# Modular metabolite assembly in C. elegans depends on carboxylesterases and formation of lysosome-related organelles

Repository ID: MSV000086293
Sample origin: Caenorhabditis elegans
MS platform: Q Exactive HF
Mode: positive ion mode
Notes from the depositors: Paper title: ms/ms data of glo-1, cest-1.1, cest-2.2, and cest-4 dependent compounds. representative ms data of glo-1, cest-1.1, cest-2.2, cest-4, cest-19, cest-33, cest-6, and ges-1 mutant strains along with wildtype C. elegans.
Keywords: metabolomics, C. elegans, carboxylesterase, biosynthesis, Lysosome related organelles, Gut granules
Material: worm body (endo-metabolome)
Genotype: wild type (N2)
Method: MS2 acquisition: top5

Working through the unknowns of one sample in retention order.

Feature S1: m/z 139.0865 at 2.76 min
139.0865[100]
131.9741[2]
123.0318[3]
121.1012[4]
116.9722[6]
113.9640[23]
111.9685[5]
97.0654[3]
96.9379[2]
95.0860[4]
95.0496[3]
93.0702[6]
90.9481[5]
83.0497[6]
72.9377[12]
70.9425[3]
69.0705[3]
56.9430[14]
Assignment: Tentative composition C7H11N2O+.

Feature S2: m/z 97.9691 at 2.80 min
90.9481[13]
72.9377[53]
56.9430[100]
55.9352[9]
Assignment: Reads as inorganic or metal-containing ion.

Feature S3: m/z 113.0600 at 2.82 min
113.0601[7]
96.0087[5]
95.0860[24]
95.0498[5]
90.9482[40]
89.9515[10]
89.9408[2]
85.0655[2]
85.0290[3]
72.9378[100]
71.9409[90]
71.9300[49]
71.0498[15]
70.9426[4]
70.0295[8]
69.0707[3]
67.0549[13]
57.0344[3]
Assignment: Likely formula C6H8O2 ([M+H]+, ion C6H9O2+). Some main peaks are unassigned, so the spectrum may be mixed.

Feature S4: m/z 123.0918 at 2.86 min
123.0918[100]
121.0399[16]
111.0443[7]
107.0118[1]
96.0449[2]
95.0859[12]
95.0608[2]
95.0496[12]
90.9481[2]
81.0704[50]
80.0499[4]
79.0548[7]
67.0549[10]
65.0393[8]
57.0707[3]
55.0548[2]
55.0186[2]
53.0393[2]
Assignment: Likely formula C7H10N2 ([M+H]+, ion C7H11N2+).
Fragment ions: 123.0918 = C7H11N2+ precursor | 95.0608 = C5H7N2+ | 81.0704 = C6H9+ | 80.0499 = C5H6N+ | 79.0548 = C6H7+ | 67.0549 = C5H7+ | 65.0393 = C5H5+ | 57.0707 = C4H9+

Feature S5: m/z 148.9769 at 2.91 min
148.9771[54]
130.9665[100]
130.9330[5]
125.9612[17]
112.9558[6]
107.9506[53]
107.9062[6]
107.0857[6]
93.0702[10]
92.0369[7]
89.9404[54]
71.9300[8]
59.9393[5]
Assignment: Likely iron adduct ion: FeC2H7NO3+.

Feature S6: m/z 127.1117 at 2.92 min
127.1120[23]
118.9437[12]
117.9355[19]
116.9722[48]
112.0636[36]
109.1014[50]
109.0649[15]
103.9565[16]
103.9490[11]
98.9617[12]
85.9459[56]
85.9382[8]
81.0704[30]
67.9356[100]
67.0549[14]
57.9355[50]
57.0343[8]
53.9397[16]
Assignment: Ion formula C8H15O+; adduct and structure open. This ion alone may not settle the call. Some main peaks are unassigned, so the spectrum may be mixed.

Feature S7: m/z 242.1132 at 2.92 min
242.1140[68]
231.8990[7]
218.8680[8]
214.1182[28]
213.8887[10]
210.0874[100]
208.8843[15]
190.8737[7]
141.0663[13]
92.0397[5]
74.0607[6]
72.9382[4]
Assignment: Mass differences fit CO to 214.1182, CH4O to 210.0874. Small ions: 141.0663 C6H9N2O2+, 74.0607 C3H8NO+. Ranked ion formulas (unconfirmed): C10H16N3O4+ (40% of fragment height). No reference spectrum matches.

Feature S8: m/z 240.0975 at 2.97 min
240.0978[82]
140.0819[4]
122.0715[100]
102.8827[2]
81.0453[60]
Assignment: Likely formula C10H13N3O4 ([M+H]+, ion C10H14N3O4+).
Fragment ions: 240.0978 = C10H14N3O4+ precursor | 140.0819 = C6H10N3O+ | 122.0715 = C6H8N3+ | 81.0453 = C4H5N2+

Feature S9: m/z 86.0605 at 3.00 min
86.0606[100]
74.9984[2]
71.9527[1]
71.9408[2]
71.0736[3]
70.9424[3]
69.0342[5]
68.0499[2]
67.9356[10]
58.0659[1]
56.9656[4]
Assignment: Mass differences fit NH3 to 69.0342, H2O to 68.0499, CO to 58.0659. Small ions: 69.0342 C4H5O+, 68.0499 C4H6N+. No confident formula. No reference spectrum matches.

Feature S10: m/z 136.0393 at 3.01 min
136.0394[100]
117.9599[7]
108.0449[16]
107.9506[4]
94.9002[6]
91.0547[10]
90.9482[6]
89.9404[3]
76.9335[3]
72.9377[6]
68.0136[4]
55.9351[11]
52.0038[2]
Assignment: Tentative composition C7H6NO2+.

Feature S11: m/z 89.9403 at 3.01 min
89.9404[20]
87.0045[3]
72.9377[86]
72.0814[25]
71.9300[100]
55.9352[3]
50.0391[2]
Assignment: Reads as inorganic or metal-containing ion.

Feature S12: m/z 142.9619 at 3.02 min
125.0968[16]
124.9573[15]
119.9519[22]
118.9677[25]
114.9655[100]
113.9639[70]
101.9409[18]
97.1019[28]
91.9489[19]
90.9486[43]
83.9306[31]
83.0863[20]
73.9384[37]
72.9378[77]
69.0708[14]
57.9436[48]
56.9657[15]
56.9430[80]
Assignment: Reads as inorganic or metal-containing ion.

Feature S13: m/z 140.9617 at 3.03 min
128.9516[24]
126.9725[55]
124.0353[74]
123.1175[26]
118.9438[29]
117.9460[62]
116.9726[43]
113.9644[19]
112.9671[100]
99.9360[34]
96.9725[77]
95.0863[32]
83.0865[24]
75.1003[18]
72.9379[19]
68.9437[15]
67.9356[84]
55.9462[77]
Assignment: Reads as inorganic or metal-containing ion.

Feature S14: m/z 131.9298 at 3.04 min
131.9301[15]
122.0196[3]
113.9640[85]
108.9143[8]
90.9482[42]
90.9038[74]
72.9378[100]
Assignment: Reads as inorganic or metal-containing ion.

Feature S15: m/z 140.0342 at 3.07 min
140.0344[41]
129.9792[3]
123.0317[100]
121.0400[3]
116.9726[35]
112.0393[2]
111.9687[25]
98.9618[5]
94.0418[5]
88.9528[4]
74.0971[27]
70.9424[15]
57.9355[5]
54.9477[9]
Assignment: [M+H]+ of C6H5NO3; best candidate, uncertain: 4-Nitrophenol, O=[N+]([O-])c1ccc(O)cc1.

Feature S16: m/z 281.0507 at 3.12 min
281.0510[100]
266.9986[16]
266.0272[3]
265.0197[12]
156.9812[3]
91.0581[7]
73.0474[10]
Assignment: Reads as siloxane background ion.

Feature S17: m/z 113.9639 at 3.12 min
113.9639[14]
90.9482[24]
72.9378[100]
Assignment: Reads as inorganic or metal-containing ion.

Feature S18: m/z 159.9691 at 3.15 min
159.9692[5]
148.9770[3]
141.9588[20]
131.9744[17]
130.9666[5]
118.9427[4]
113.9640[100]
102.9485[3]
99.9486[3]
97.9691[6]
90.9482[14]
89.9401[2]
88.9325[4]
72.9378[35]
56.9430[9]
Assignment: Reads as inorganic or metal-containing ion.

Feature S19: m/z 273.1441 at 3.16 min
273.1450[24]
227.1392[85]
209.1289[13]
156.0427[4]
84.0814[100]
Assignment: Likely formula C12H20N2O5 ([M+H]+, ion C12H21N2O5+). Likely class: Carboxylic acids and derivatives.
Fragment ions: 273.1450 = C12H21N2O5+ precursor | 227.1392 = C11H19N2O3+ | 209.1289 = C11H17N2O2+ | 84.0814 = C5H10N+

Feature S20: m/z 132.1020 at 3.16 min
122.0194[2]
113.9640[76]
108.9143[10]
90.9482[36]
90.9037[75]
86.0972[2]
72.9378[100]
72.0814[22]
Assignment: Tentative composition C6H14NO2+. The call may need more than this one scan. Some main peaks are unassigned, so the spectrum may be mixed.

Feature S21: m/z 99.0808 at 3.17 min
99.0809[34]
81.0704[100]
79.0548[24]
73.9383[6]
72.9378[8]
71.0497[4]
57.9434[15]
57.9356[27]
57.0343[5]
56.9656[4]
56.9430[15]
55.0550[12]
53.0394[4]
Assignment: Tentative composition C6H11O+.
Chance of each structure for C6H10O [M+H]+: 4-hexen-3-one, CC=CC(=O)CC (0.15) | Cyclohexanone, O=C1CCCCC1 (0.04) | 3-methylcyclopentanone, CC1CCC(=O)C1 (0.03) | something else (0.78)
Fragment ions: 99.0809 = C6H11O+ precursor | 81.0704 = C6H9+ | 71.0497 = C4H7O+ | 57.0343 = C3H5O+ | 55.0550 = C4H7+

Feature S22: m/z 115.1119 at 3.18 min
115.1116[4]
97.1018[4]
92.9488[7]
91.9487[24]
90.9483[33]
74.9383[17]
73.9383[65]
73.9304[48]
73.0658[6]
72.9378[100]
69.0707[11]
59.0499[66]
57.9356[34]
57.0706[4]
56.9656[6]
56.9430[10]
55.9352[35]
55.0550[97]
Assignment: Likely formula C7H14O ([M+H]+, ion C7H15O+). Some main peaks are unassigned, so the spectrum may be mixed.

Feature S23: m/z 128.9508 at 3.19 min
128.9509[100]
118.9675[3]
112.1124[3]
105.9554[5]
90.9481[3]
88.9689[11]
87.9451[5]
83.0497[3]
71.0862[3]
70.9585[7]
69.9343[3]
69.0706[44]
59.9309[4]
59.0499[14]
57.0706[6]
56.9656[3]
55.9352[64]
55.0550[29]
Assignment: No confident formula. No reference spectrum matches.

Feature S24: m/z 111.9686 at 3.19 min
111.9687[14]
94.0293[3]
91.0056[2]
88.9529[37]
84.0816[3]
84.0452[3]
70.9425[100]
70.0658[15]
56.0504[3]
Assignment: Reads as inorganic or metal-containing ion.

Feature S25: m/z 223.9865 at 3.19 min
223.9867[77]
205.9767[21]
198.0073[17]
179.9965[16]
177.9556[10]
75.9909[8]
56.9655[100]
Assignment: Reads as inorganic or metal-containing ion.
